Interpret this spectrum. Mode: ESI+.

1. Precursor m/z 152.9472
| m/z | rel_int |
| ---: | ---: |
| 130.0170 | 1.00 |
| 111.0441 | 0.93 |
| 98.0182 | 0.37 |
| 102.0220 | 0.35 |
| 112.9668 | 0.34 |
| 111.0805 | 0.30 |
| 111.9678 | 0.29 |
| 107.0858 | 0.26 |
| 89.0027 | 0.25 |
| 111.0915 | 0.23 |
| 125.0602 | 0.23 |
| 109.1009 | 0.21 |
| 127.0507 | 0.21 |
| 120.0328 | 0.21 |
Not annotated. Elutes at 5.9 min.

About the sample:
Acquired on: Q Exactive
Study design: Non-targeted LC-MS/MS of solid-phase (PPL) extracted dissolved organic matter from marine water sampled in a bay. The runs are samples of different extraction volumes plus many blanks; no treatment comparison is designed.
Sample: method: positive mode; run type: blank
Project: Marine DOM Hawaii K-Bay Survey
Keywords: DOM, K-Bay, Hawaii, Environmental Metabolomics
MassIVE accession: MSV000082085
